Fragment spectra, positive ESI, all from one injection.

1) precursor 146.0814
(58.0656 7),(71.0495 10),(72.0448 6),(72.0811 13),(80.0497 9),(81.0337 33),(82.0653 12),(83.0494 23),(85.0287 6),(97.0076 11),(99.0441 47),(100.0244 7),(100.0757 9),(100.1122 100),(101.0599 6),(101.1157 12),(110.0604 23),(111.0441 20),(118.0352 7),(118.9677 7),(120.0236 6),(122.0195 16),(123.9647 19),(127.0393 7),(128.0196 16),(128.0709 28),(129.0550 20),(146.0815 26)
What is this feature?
C6H12NO3+; most likely C6H11NO3 as [M+H]+. No structure assigned. (p = 0.80). RT 2.1 min.
Annotated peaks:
58.0656 C3H8N+
71.0495 C4H7O+
72.0448 C3H6NO+
72.0811 C4H10N+
80.0497 C5H6N+
81.0337 C5H5O+
82.0653 C5H8N+
83.0494 C5H7O+
85.0287 C4H5O2+
99.0441 C5H7O2+
100.0757 C5H10NO+
101.0599 C5H9O2+
110.0604 C6H8NO+
111.0441 C6H7O2+
128.0709 C6H10NO2+
129.0550 C6H9O3+
146.0815 C6H12NO3+ (precursor)

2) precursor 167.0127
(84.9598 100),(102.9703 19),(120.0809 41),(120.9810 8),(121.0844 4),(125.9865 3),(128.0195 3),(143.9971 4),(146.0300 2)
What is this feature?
Probably not a sample metabolite as such: calcium adduct ion, CaC5H7N2O2+. (p = 0.86). RT 0.8 min.

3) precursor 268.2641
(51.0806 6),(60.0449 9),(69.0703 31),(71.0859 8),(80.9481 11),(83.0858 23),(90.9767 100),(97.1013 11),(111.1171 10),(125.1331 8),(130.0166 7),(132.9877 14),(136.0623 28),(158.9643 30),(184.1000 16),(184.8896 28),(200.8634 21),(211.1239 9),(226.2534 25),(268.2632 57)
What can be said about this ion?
Tentative composition C17H34NO+. Much of the strong signal is not assigned to this ion. RT 7.2 min.

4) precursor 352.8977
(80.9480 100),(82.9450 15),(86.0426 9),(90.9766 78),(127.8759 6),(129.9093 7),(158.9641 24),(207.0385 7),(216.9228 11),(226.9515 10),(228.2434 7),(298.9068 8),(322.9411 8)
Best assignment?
Reads as inorganic or metal-containing ion. (p = 0.80). RT 4.8 min.

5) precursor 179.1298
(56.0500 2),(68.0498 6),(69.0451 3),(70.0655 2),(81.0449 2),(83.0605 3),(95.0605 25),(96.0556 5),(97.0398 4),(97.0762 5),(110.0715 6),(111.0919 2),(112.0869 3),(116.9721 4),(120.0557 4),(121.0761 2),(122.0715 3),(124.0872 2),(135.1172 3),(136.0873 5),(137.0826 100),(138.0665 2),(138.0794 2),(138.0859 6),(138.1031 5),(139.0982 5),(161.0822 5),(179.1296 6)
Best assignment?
C9H15N4+; most likely C9H14N4 as [M+H]+. No structure assigned. (p = 0.71). RT 7.3 min.
Annotated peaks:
68.0498 C4H6N+
95.0605 C5H7N2+
96.0556 C4H6N3+
97.0762 C5H9N2+
110.0715 C5H8N3+
120.0557 C6H6N3+
136.0873 C7H10N3+
137.0826 C6H9N4+
138.1031 C7H12N3+
139.0982 C6H11N4+
179.1296 C9H15N4+ (precursor)

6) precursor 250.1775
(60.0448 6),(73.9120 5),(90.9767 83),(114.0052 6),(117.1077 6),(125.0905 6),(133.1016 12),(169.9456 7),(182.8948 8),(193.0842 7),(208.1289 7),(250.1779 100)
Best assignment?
Fragments with one fitting formula: 60.0448 C2H6NO+. RT 8.2 min.

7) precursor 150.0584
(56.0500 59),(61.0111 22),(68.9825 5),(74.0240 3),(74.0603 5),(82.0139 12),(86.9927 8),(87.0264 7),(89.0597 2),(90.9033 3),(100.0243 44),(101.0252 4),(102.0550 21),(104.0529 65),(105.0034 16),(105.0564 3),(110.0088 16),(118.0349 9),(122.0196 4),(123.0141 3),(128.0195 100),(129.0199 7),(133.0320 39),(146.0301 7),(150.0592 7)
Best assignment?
Composition C5H12NO2S+; not identified further. Class: Carboxylic acids and derivatives. (p = 1.00). RT 0.3 min.
Annotated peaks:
56.0500 C3H6N+
61.0111 C2H5S+
74.0603 C3H8NO+
87.0264 C4H7S+
102.0550 C4H8NO2+
104.0529 C4H10NS+
133.0320 C5H9O2S+
150.0592 C5H12NO2S+ (precursor)

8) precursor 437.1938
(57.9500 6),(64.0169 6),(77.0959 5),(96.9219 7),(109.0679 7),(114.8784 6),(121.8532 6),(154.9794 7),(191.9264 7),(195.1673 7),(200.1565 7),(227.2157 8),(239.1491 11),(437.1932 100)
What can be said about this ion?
Tentative composition C24H30NaO6+. RT 8.2 min.

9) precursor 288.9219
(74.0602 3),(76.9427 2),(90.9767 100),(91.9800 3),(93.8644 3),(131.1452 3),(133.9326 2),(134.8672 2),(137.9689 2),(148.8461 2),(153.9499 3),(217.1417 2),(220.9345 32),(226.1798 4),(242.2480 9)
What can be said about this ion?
Reads as inorganic or metal-containing ion. (p = 0.80). RT 4.3 min.

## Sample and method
MS platform: Q Exactive
Study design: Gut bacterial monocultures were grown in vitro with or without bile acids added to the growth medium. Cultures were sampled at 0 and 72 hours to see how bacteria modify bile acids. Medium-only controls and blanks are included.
Run type: blank
Dataset: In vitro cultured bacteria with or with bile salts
